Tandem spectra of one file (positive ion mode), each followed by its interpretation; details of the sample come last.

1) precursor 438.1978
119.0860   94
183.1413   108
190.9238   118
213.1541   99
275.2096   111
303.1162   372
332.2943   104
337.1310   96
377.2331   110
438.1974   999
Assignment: By mass alone: 119.0860 C9H11+. Elutes at 337 s.

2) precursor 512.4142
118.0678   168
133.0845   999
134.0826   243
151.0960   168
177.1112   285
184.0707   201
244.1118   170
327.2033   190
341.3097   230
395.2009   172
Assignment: Tentative composition C26H58NO8+. A better scan would help confirm this. Much of the strong signal is not assigned to this ion. Elutes at 407 s.

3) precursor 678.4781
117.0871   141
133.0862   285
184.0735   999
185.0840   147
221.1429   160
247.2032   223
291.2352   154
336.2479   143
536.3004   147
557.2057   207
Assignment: By mass alone: 133.0862 C6H13O3+. Elutes at 397 s.

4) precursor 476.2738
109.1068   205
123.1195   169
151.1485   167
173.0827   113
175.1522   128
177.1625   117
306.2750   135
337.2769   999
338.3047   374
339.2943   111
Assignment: Tentative composition C21H44NNaO7P+. A better scan would help confirm this. Elutes at 357 s.

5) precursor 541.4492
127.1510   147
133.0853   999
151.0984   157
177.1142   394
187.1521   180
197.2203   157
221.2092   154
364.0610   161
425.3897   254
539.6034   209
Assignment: Tentative composition C28H62NO8+. The selected precursor is its M+1 isotope peak. Elutes at 453 s.

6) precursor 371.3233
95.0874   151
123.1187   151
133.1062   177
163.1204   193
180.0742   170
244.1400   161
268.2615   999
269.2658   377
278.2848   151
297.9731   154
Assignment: Not annotated. Elutes at 340 s.

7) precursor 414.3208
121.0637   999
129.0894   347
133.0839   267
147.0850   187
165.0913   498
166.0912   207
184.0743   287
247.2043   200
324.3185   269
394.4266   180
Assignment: Tentative composition C23H44NO5+. Much of the strong signal is not assigned to this ion. Elutes at 409 s.

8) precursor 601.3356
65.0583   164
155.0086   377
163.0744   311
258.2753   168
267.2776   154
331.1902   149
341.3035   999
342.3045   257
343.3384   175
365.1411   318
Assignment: Tentative composition C27H54O12P+. A better scan would help confirm this. Elutes at 387 s.

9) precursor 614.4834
131.0889   113
133.0847   999 [C6H13O3+]
177.1133   352
178.1084   93 [C7H16NO4+]
241.0655   89
315.3443   89
339.2253   107
415.2638   302
471.1683   90
554.4130   105
Assignment: Tentative composition C31H68NO10+. Estimated probability 0.57. Elutes at 425 s.
Possible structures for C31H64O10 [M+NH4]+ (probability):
0.19 CCCCCCCCCCCCCOCCOCCOCCOCCOCCOCCOCCOCCOCCO
0.81 none of these

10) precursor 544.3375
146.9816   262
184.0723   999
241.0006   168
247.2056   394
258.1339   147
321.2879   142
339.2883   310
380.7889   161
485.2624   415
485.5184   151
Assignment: Tentative composition C26H52NNaO7P+. Elutes at 380 s.

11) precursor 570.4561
90.9618   76
133.0859   376 [C6H13O3+]
177.1139   134 [C11H15NO+•]
221.1361   78
270.3145   999 [C18H40N+]
271.3182   402
283.2617   96 [C18H35O2+]
327.2080   87
343.2473   74
371.2210   81
Assignment: Tentative composition C29H64NO9+. Class: Organooxygen compounds. A better scan would help confirm this. Estimated probability 0.89. Elutes at 426 s.

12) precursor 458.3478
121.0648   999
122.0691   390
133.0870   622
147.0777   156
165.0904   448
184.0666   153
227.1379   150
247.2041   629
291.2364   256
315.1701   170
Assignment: Tentative composition C25H48NO6+. A better scan would help confirm this. Elutes at 408 s.

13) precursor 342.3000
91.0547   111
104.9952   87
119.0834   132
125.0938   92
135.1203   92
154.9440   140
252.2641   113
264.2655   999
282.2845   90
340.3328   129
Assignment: Ion formula C20H40NO3+; adduct and structure open. Elutes at 407 s.

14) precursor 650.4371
184.0732   999 [C5H15NO4P+]
264.2679   150 [C18H34N+]
282.2709   194
319.2280   161 [C20H31O3+]
321.2455   270 [C23H31N+•]
322.2720   171 [C20H36NO2+]
348.2796   225
349.1996   239 [C20H29O5+]
581.2449   243
637.2969   257
Assignment: A weak lead: PC 25:1;O, C33H64NO9P, [M+H]+. Estimated probability 0.57. Elutes at 448 s.

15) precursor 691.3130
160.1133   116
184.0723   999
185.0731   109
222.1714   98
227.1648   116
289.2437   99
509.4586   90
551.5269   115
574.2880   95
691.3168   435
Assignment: No annotation. Elutes at 476 s.

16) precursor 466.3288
112.1126   85 [C7H14N+]
122.0686   99
294.3142   999 [C20H40N+]
295.3150   208
312.3224   347
322.3223   87
334.2930   83
448.3235   139
463.2989   119
464.3061   120
Assignment: Likely the lipid LPE O-18:1 (C23H48NO6P, [M+H]+). Estimated probability 0.74. Elutes at 412 s.

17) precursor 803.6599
104.1051   114
177.1095   87
184.0726   999 [C5H15NO4P+]
185.0780   91
284.2953   83 [C18H38NO+]
289.2164   121 [C19H29O2+]
339.2891   181 [C21H39O3+]
448.3377   87
464.3969   103
485.2733   107
Assignment: A weak lead: SM 40:0;O4, C45H93N2O8P, [M+H-H2O]+. A better scan would help confirm this. Estimated probability 0.68. Elutes at 376 s.

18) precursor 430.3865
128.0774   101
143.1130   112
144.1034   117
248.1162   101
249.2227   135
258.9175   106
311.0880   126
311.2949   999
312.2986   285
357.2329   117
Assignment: Tentative composition C25H52NO4+. A better scan would help confirm this. Much of the strong signal is not assigned to this ion. Elutes at 435 s.

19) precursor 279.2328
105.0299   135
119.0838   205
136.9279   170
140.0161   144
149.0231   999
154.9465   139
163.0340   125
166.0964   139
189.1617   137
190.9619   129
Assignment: Tentative composition C18H31O2+. Much of the strong signal is not assigned to this ion. Elutes at 372 s.

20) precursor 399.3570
119.0819   50 [C4H11N2O2+]
133.0659   124
173.1346   49
184.0779   59
240.0076   48
283.2602   50
296.2937   999 [C19H38NO+]
296.8474   48
297.2994   313
298.3042   51
Assignment: Likely formula C23H46N2O3 ([M+H]+, ion C23H47N2O3+). Class: Carboxylic acids and derivatives. Estimated probability 0.90. Elutes at 378 s.
Possible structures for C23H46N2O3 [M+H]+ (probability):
0.50 pendecamaine, CCCCCCCCCCCCCCCC(=O)NCCC[N+](C)(C)CC(=O)[O-]
0.50 none of these

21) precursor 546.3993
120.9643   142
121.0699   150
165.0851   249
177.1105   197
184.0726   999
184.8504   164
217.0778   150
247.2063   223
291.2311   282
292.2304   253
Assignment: No confident match or formula. Elutes at 393 s.

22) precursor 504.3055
104.1072   227 [C5H14NO+]
120.9678   485 [C2H2O4P+]
121.0653   216 [C8H9O+]
195.0045   223
341.3029   714 [C21H41O3+]
342.3056   279
381.2992   192
443.2475   350
445.2765   364
461.2657   999 [C21H43NaO7P+ loss of C2H5N]
Assignment: Likely the lipid LPE 18:0 (C23H48NO7P, [M+Na]+). Estimated probability 0.74. Elutes at 390 s.

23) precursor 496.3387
98.9856   107
104.1129   108
124.9995   120 [C2H6O4P+]
135.1180   104
174.8786   133
184.0752   999 [C12H10NO+]
185.0804   107
222.9481   108
266.1605   105
437.2328   107
Assignment: Tentative composition C24H51NO7P+. Estimated probability 0.80. Elutes at 352 s.

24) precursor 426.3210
133.1022   102
185.1333   88 [C14H17+]
199.1495   94
201.1619   126
213.1605   89
227.1784   103 [C17H23+]
245.1566   102
337.2522   89 [C24H33O+ loss of H11NO4]
355.2617   999 [C24H35O2+ loss of H9NO3]
356.2682   122 [C24H36O2+•]
Assignment: [M+NH4]+ of C24H40O5; probably cholic acid, CC(CCC(=O)O)C1CCC2C3C(O)CC4CC(O)CCC4(C)C3CC(O)C12C or a near isomer. Estimated probability 0.89. Elutes at 306 s.
Possible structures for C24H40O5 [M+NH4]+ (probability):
0.32 cholic acid, CC(CCC(=O)O)C1CCC2C3C(O)CC4CC(O)CCC4(C)C3CC(O)C12C
0.06 CC(CCC(=O)O)C1CCC2C3C(O)CC4CCC(O)CC4(C)C3CC(O)C12C
0.06 1beta,3alpha,7alpha-Trihydroxy-5beta-cholan-24-oic Acid, CC(CCC(=O)O)C1CCC2C3C(O)CC4CC(O)CC(O)C4(C)C3CCC12C
0.04 CC(CCC(=O)O)C1CCC2C3C(O)CC4CC(O)CCC4(C)C3C(O)CC12C
0.52 none of these

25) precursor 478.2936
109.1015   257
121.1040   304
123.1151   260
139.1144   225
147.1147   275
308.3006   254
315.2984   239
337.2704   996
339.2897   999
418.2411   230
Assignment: Tentative composition C23H45NO7P+. Elutes at 357 s.

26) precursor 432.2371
107.0875   215
111.0410   122
119.0845   999 [C9H11+]
120.0878   87
133.0638   174 [C9H9O+]
133.0878   87
135.0800   277 [C9H11O+]
137.0458   102
337.2083   219
355.2160   239 [C22H29NO3+•]
Assignment: Tentative composition C24H34NO6+. Estimated probability 0.81. Elutes at 323 s.

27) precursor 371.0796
110.0729   142
120.0814   126 [C8H10N+]
129.1051   141
195.0379   103
205.0147   210 [C10H6ClN2O+]
223.0277   576
223.1678   85
224.0351   204
241.0377   999 [C10H10ClN2O3+]
259.0494   379
Assignment: Tentative composition C19H16ClN2O4+. A better scan would help confirm this. Estimated probability 0.70. Elutes at 174 s.

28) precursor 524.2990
105.1126   121
151.1499   155
184.0737   337 [C5H15NO4P+]
185.0751   337
247.2410   108 [C18H31+]
337.2726   131 [C21H37O3+]
339.2885   999 [C21H39O3+]
340.2904   367
352.2878   186
353.2903   131
Assignment: Likely the lipid LPS 18:1 (C24H46NO9P, [M+H]+). Estimated probability 0.74. Elutes at 354 s.

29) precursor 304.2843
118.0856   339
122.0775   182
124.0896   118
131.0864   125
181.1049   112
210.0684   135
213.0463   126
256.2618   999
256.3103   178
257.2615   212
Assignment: Tentative composition C17H38NO3+. Elutes at 311 s.

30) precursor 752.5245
138.0544   211 [C7H8NO2+]
175.1100   156
176.1532   152
184.0737   999 [C5H15NO4P+]
185.0791   227
270.3204   154
321.2352   182
361.2738   197 [C23H37O3+]
666.4924   152
752.5159   162 [precursor]
Assignment: Likely the lipid PC 34:5 (C42H74NO8P, [M+H]+). Estimated probability 0.74. Elutes at 431 s.

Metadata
Study organism: Pseudomonas aeruginosa group
MS platform: maXis
Material: sputum culture in artificial CF medium
Setting: pH 6
Health: cystic fibrosis
Study: WinCF pH Experiments
